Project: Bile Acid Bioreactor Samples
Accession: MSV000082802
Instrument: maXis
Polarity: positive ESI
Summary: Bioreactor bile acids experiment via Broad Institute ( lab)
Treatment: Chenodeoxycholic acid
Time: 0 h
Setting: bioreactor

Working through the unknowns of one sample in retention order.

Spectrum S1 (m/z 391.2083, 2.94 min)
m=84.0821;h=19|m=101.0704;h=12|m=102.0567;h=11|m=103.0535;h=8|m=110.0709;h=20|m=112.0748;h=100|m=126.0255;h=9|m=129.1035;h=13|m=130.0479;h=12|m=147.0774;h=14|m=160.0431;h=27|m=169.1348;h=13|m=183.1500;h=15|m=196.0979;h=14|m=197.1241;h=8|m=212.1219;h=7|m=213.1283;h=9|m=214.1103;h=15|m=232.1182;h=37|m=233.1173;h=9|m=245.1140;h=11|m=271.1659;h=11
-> Low-mass fragments fit 102.0567 C4H8NO2+, 101.0704 C4H9N2O+, 84.0821 C5H10N+. Often a marker: 84.0821 (lysine or pipecolate immonium); isomers are possible. No formula scored well. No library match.

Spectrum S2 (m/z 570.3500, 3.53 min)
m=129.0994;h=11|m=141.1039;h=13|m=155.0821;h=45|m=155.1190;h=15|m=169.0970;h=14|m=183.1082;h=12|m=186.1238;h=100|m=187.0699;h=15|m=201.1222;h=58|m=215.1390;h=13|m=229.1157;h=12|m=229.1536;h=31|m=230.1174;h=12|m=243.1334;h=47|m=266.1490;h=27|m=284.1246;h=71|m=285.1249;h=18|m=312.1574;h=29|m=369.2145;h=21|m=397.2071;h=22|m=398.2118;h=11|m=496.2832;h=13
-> Low-mass fragments fit 141.1039 C7H13N2O+. No formula scored well. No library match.

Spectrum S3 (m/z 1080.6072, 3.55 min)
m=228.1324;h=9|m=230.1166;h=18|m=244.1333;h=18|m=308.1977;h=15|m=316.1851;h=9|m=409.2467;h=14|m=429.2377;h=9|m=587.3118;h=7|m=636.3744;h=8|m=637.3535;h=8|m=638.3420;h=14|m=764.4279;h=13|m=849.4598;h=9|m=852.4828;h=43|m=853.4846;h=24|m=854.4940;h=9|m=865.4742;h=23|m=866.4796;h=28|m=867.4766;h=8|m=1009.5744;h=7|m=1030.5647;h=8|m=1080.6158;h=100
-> Ion formula probably C49H83N12O15+. The selected precursor is its M+1 isotope peak.

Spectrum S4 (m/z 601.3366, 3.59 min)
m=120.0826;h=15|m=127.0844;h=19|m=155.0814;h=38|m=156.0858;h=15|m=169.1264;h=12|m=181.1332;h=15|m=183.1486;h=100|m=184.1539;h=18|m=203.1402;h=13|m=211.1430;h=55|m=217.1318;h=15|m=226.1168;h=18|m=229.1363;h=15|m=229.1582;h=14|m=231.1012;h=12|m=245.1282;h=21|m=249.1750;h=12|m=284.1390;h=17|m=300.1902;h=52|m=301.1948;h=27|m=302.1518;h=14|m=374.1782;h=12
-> Likely formula C30H44N6O7 ([M+H]+, ion C30H45N6O7+). Likely class: Polypeptides. A better scan would help confirm this.
Peaks: 284.1390 C16H18N3O2+ | 245.1282 C14H17N2O2+ | 229.1582 C16H21O+ | 229.1363 C14H17N2O+ | 211.1430 C11H19N2O2+ | 203.1402 C9H19N2O3+ | 183.1486 C10H19N2O+ | 181.1332 C10H17N2O+ | 155.0814 C7H11N2O2+ | 120.0826 C8H10N+

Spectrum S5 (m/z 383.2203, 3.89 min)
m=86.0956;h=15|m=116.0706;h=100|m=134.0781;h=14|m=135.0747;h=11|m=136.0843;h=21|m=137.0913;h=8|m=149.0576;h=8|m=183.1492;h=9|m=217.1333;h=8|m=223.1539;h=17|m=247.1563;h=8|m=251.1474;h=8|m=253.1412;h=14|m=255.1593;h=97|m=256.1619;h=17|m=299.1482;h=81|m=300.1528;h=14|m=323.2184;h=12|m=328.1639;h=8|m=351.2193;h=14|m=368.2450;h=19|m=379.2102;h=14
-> Low-mass fragments fit 116.0706 C5H10NO2+, 86.0956 C5H12N+. No formula scored well. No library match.

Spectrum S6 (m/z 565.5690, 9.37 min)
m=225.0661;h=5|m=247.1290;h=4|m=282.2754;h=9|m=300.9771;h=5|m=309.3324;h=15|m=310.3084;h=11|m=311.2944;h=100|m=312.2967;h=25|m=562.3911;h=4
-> Candidate ion formulas, none certain: C36H73N2O2+, score 0.09. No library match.

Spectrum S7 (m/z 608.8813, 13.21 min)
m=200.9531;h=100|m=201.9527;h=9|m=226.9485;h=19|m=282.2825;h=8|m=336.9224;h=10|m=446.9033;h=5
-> Reads as inorganic or metal-containing ion.
